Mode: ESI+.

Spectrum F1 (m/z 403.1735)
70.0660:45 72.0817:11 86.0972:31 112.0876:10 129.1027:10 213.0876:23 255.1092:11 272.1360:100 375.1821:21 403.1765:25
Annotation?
Low-mass fragments fit 129.1027 C6H13N2O+, 112.0876 C5H10N3+, 86.0972 C5H12N+. Formula: undetermined. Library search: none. Elutes at 180 s.

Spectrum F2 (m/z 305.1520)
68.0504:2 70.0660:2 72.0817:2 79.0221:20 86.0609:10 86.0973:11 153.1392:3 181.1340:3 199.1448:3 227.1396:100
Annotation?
Low-mass fragments fit 86.0973 C5H12N+, 86.0609 C4H8NO+. Formula: undetermined. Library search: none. Elutes at 180 s.

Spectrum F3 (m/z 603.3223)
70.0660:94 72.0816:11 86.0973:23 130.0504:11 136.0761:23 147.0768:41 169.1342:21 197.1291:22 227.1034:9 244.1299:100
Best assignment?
Low-mass fragments fit 169.1342 C9H17N2O+, 147.0768 C5H11N2O3+, 136.0761 C8H10NO+, 130.0504 C5H8NO3+, 86.0973 C5H12N+, 72.0816 C4H10N+. Formula: undetermined. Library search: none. Elutes at 180 s.

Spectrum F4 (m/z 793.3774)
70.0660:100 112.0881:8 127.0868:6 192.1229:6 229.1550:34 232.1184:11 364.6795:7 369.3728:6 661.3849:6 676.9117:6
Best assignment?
Tentative composition C32H57N8O13S+. Estimated probability 0.84. Elutes at 183 s.
Peak assignments: 70.0660: C4H8N+ | 112.0881: C5H10N3+ | 127.0868: C6H11N2O+ | 192.1229: C8H18NO4+ | 229.1550: C11H21N2O3+ | 232.1184: C10H18NO5+

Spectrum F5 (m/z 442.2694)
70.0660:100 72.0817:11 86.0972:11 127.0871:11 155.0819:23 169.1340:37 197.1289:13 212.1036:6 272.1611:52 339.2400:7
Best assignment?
Tentatively CCC(C)C(N)C(=O)N1CCCC1C(=O)NCC(=O)NC(C(=O)NCC(=O)O)C(C)C or a related isomer (C20H35N5O6, [M+H]+). Estimated probability 0.51. Elutes at 185 s.
Peak assignments: 70.0660: C4H8N+ | 72.0817: C4H10N+ | 86.0972: C5H12N+ | 127.0871: C6H11N2O+ | 155.0819: C7H11N2O2+ | 169.1340: C9H17N2O+ | 197.1289: C10H17N2O2+ | 212.1036: C9H14N3O3+ | 272.1611: C12H22N3O4+ | 339.2400: C17H31N4O3+

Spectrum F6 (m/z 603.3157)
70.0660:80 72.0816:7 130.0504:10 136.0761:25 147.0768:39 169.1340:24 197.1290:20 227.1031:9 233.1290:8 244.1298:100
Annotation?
[M+H]+ of C29H42N6O8; probably CC(C)C(N)C(=O)N1CCCC1C(=O)NC(Cc1ccc(O)cc1)C(=O)N1CCCC1C(=O)NC(CCC(N)=O)C(=O)O or a near isomer. Likely class: Polypeptides. Estimated probability 0.79. Elutes at 189 s.
Structure candidates for C29H42N6O8 [M+H]+, most likely first: CC(C)C(N)C(=O)N1CCCC1C(=O)NC(Cc1ccc(O)cc1)C(=O)N1CCCC1C(=O)NC(CCC(N)=O)C(=O)O 0.79 | something else 0.21
Peak assignments: 70.0660: C4H8N+ | 72.0816: C4H10N+ | 130.0504: C5H8NO3+ | 136.0761: C8H10NO+ | 147.0768: C5H11N2O3+ | 169.1340: C9H17N2O+ | 197.1290: C10H17N2O2+ | 227.1031: C10H15N2O4+ | 233.1290: C13H17N2O2+ | 244.1298: C10H18N3O4+

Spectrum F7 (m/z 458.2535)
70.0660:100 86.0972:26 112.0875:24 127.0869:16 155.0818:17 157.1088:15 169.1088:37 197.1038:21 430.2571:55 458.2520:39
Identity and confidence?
Tentative composition C22H32N7O4+. Estimated probability 0.80. Elutes at 191 s.
Structure candidates for C22H31N7O4 [M+H]+, most likely first: N=C(N)NCCCC1NC(=O)CNC(=O)C2CCCN2C(=O)C(Cc2ccccc2)NC1=O (in silico) 0.08 | N=C(N)NCCCC1NC(=O)C(Cc2ccccc2)NC(=O)C2CCCN2C(=O)CNC1=O (in silico) 0.04 | something else 0.88
Peak assignments: 70.0660: C4H8N+ | 86.0972: C5H12N+ | 112.0875: C5H10N3+ | 127.0869: C6H11N2O+ | 155.0818: C7H11N2O2+ | 157.1088: C6H13N4O+ | 169.1088: C7H13N4O+ | 197.1038: C8H13N4O2+ | 430.2571: C21H32N7O3+ | 458.2520: precursor

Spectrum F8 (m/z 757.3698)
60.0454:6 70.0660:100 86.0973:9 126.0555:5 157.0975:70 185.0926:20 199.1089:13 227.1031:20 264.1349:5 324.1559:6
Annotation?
Low-mass fragments fit 157.0975 C7H13N2O2+, 126.0555 C6H8NO2+, 86.0973 C5H12N+, 70.0660 C4H8N+. Formula: undetermined. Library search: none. Elutes at 191 s.

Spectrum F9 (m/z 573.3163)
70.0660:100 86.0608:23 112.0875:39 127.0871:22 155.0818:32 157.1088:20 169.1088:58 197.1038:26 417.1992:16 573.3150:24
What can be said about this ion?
Tentatively NC(N)=NCCCC(N)C(=O)NCC(=O)N1CCCC1C(=O)NC(Cc1ccccc1)C(=O)N1CCCC1C(=O)O or a related isomer (C27H40N8O6, [M+H]+). Estimated probability 0.52. Elutes at 192 s.
Structure candidates for C27H40N8O6 [M+H]+, most likely first: NC(N)=NCCCC(N)C(=O)NCC(=O)N1CCCC1C(=O)NC(Cc1ccccc1)C(=O)N1CCCC1C(=O)O 0.42 | something else 0.58
Peak assignments: 70.0660: C4H8N+ | 86.0608: C4H8NO+ | 112.0875: C5H10N3+ | 127.0871: C6H11N2O+ | 155.0818: C7H11N2O2+ | 157.1088: C6H13N4O+ | 169.1088: C7H13N4O+ | 197.1038: C8H13N4O2+ | 417.1992: C18H25N8O4+ | 573.3150: precursor

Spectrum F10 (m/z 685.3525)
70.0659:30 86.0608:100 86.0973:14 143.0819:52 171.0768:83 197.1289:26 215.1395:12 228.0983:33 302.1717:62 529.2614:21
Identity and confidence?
Low-mass fragments fit 171.0768 C7H11N2O3+, 143.0819 C6H11N2O2+, 86.0973 C5H12N+, 86.0608 C4H8NO+, 70.0659 C4H8N+. Formula: undetermined. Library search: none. Elutes at 193 s.

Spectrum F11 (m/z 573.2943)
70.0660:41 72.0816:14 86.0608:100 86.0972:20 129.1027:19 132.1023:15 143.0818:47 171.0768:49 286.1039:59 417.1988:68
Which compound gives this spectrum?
Low-mass fragments fit 171.0768 C7H11N2O3+, 143.0818 C6H11N2O2+, 132.1023 C6H14NO2+, 129.1027 C6H13N2O+, 86.0972 C5H12N+, 86.0608 C4H8NO+, 72.0816 C4H10N+, 70.0660 C4H8N+. Formula: undetermined. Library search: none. Elutes at 196 s.

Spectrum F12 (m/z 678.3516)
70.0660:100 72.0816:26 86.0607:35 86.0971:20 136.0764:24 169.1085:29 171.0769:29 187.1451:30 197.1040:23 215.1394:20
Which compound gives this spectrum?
Low-mass fragments fit 171.0769 C7H11N2O3+, 169.1085 C7H13N4O+, 136.0764 C8H10NO+, 86.0971 C5H12N+, 86.0607 C4H8NO+, 72.0816 C4H10N+, 70.0660 C4H8N+. Formula: undetermined. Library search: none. Elutes at 196 s.

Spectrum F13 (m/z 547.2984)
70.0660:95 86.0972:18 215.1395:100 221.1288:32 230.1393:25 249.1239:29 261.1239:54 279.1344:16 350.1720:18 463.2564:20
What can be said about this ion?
Low-mass fragments fit 86.0972 C5H12N+, 70.0660 C4H8N+. Ranked ion formulas (unconfirmed): C24H43N4O10+ 0.11. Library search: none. Elutes at 197 s.

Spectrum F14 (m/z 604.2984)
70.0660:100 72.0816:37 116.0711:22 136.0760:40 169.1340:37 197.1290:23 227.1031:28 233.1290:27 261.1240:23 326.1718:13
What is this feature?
[M+H]+ of C29H41N5O9; probably beta-casochemotide-1, CC(C)C(NC(=O)C1CCCN1C(=O)C(N)Cc1ccc(O)cc1)C(=O)NC(CCC(=O)O)C(=O)N1CCCC1C(=O)O or a near isomer. Likely class: Polypeptides. Estimated probability 0.77. Elutes at 197 s.
Structure candidates for C29H41N5O9 [M+H]+, most likely first: beta-casochemotide-1, CC(C)C(NC(=O)C1CCCN1C(=O)C(N)Cc1ccc(O)cc1)C(=O)NC(CCC(=O)O)C(=O)N1CCCC1C(=O)O 0.77 | something else 0.23
Peak assignments: 70.0660: C4H8N+ | 72.0816: C4H10N+ | 116.0711: C5H10NO2+ | 136.0760: C8H10NO+ | 169.1340: C9H17N2O+ | 197.1290: C10H17N2O2+ | 227.1031: C10H15N2O4+ | 233.1290: C13H17N2O2+ | 261.1240: C14H17N2O3+ | 326.1718: C15H24N3O5+

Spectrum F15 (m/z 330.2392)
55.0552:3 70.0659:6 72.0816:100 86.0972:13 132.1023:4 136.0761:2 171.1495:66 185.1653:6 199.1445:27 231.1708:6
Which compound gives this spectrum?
C16H32N3O4+; most likely C16H31N3O4 as [M+H]+. No structure assigned. Estimated probability 0.99. Elutes at 197 s.
Structure candidates for C16H31N3O4 [M+H]+, most likely first: Val-Val-Leu, CC(C)CC(NC(=O)C(NC(=O)C(N)C(C)C)C(C)C)C(=O)O 0.29 | Val-Val-Ile, CCC(C)C(NC(=O)C(NC(=O)C(N)C(C)C)C(C)C)C(=O)O 0.18 | something else 0.53
Peak assignments: 70.0659: C4H8N+ | 72.0816: C4H10N+ | 86.0972: C5H12N+ | 171.1495: C9H19N2O+ | 185.1653: C10H21N2O+ | 199.1445: C10H19N2O2+ | 231.1708: C11H23N2O3+

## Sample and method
Species: Akkermansia muciniphila
Acquired on: Q Exactive
Method: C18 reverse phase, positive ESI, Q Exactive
Treatment: chemical mixture added
Extract: methanol-water 1:1
Time: 24 h
Strain: ATCC BAA-835
Study: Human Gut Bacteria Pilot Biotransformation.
Keywords: biotransformation, hamburger
